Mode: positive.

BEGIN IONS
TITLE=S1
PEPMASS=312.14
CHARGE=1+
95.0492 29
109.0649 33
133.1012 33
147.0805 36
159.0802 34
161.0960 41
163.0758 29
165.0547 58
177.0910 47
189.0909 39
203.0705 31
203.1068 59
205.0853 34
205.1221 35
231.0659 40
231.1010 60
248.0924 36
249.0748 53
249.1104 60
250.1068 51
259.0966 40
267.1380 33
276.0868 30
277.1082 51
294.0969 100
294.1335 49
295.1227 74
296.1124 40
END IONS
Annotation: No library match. No formula scored well. Small ions: 133.1012 C10H13+, 109.0649 C7H9O+, 95.0492 C6H7O+. RT = 189 s

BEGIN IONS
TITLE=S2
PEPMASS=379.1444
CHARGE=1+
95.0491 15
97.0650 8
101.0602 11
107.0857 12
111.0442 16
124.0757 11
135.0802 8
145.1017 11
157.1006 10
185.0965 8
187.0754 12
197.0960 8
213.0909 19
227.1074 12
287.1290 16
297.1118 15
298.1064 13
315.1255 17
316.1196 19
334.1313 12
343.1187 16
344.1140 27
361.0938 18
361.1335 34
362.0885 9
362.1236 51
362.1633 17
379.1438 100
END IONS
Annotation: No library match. No formula scored well. Small ions: 157.1006 C12H13+, 145.1017 C11H13+, 124.0757 C7H10NO+, 111.0442 C6H7O2+, 107.0857 C8H11+, 101.0602 C5H9O2+, 97.0650 C6H9O+. RT = 175 s

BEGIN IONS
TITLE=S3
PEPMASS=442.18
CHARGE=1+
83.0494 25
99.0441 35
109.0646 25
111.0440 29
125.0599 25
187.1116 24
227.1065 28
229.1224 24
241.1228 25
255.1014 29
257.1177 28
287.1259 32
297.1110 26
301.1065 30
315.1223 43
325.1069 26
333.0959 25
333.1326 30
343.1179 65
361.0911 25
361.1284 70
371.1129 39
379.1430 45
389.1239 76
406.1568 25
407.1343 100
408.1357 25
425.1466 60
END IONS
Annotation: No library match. No formula scored well. Small ions: 125.0599 C7H9O2+, 111.0440 C6H7O2+, 99.0441 C5H7O2+, 83.0494 C5H7O+. RT = 209 s

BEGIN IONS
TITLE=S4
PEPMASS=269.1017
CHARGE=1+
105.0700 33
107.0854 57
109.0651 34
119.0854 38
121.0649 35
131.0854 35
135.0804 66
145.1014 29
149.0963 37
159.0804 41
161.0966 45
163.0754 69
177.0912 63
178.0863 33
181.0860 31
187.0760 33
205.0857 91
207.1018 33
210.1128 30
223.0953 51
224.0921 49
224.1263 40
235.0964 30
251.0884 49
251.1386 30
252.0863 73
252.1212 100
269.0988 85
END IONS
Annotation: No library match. No formula scored well. Small ions: 149.0963 C10H13O+, 135.0804 C9H11O+, 131.0854 C10H11+, 121.0649 C8H9O+, 119.0854 C9H11+, 109.0651 C7H9O+, 107.0854 C8H11+, 105.0700 C8H9+. RT = 187 s

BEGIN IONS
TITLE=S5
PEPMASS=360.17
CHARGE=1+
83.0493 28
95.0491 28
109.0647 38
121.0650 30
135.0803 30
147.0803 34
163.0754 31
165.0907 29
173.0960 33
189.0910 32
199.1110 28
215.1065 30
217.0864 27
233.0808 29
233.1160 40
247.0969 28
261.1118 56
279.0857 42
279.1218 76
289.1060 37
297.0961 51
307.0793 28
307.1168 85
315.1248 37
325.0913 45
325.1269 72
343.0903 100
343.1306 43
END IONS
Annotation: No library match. No formula scored well. Small ions: 121.0650 C8H9O+, 95.0491 C6H7O+, 83.0493 C5H7O+. RT = 209 s

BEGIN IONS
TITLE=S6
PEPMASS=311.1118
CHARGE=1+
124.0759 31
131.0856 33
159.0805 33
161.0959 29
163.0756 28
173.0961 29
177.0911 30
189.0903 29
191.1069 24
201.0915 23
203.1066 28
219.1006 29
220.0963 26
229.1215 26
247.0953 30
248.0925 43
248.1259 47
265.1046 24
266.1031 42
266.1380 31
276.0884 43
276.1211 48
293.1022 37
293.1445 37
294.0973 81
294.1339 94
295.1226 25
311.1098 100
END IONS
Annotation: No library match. No formula scored well. Small ions: 131.0856 C10H11+, 124.0759 C7H10NO+. RT = 208 s

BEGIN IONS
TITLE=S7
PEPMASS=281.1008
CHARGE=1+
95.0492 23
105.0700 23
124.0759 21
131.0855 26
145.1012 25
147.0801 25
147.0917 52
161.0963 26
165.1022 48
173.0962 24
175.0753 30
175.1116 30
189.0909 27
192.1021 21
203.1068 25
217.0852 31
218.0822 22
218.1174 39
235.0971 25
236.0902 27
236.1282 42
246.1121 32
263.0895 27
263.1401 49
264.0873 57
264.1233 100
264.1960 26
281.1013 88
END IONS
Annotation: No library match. No formula scored well. Small ions: 165.1022 C9H13N2O+, 147.0917 C9H11N2+, 145.1012 C11H13+, 131.0855 C10H11+, 124.0759 C7H10NO+, 105.0700 C8H9+, 95.0492 C6H7O+. RT = 203 s

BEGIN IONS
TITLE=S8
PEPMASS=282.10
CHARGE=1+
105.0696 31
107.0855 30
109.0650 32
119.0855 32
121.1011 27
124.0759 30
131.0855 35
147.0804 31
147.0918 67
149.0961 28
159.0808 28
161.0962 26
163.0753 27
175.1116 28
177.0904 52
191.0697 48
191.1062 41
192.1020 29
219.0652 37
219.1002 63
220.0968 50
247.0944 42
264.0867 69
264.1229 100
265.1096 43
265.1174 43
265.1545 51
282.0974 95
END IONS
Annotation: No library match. No formula scored well. Small ions: 149.0961 C10H13O+, 147.0918 C9H11N2+, 131.0855 C10H11+, 124.0759 C7H10NO+, 121.1011 C9H13+, 119.0855 C9H11+, 109.0650 C7H9O+, 107.0855 C8H11+, 105.0696 C8H9+. RT = 185 s

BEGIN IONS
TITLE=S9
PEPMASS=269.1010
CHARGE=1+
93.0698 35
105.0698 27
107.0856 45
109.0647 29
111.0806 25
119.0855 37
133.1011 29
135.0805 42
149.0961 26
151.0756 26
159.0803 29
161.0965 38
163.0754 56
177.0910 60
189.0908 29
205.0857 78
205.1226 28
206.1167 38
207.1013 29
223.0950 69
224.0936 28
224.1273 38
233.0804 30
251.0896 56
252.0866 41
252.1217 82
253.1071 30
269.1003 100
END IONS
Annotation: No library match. No formula scored well. Small ions: 149.0961 C10H13O+, 135.0805 C9H11O+, 133.1011 C10H13+, 119.0855 C9H11+, 111.0806 C7H11O+, 107.0856 C8H11+, 105.0698 C8H9+, 93.0698 C7H9+. RT = 208 s

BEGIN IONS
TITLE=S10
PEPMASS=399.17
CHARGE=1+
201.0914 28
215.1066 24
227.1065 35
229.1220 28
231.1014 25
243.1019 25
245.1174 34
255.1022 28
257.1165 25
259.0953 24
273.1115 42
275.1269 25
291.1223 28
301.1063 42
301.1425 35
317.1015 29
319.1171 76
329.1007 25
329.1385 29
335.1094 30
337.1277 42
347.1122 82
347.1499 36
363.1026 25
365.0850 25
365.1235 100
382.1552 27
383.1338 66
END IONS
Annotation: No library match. No formula scored well. RT = 213 s

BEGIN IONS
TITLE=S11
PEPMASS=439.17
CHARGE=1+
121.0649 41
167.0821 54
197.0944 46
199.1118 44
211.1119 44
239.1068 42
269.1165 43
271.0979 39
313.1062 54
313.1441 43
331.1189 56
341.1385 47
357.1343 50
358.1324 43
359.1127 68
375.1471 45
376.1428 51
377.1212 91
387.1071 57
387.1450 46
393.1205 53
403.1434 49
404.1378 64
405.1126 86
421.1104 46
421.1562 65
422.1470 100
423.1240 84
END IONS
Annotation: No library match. No formula scored well. Small ions: 121.0649 C8H9O+. RT = 198 s

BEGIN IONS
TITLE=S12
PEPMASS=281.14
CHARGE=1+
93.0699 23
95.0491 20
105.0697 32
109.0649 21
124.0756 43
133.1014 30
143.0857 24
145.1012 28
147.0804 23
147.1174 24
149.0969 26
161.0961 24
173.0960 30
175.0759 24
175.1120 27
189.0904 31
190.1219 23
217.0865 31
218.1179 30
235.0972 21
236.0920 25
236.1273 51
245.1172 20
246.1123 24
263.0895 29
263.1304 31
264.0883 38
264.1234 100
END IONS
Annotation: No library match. No formula scored well. Small ions: 149.0969 C10H13O+, 147.1174 C11H15+, 145.1012 C11H13+, 143.0857 C11H11+, 133.1014 C10H13+, 109.0649 C7H9O+, 105.0697 C8H9+, 93.0699 C7H9+. RT = 219 s

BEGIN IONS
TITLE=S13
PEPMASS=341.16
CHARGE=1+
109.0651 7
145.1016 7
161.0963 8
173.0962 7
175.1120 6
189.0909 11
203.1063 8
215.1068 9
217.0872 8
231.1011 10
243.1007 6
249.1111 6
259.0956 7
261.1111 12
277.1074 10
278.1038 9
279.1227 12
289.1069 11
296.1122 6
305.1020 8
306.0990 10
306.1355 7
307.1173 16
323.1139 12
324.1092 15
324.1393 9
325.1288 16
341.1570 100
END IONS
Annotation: Reads as calcium adduct ion (CaC11H29N2O7+). Confidence 0.50. RT = 216 s

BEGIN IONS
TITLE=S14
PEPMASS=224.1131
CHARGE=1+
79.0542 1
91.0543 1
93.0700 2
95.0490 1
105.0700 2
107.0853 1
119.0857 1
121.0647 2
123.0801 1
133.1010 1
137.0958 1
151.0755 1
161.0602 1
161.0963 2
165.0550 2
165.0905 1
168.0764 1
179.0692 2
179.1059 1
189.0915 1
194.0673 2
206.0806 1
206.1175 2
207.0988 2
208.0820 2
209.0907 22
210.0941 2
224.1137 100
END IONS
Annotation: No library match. No formula scored well. RT = 202 s

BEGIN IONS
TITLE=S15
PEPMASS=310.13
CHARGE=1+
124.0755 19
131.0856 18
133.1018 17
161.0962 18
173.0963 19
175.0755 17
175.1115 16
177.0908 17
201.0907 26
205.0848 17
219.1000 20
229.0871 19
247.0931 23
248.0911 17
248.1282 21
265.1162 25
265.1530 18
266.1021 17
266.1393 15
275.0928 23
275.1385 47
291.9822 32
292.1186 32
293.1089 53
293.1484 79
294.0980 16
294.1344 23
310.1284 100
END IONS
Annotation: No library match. No formula scored well. Small ions: 133.1018 C10H13+, 131.0856 C10H11+. RT = 177 s

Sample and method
Source given for the study: environmental samples
Acquired on: Q Exactive
Preparation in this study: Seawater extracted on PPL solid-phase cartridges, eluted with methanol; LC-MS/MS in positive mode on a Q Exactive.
Extract: PPL solid-phase extraction
Material: seawater dissolved organic matter
Method: positive mode
Title: Marine DOM Hawaii K-Bay Survey
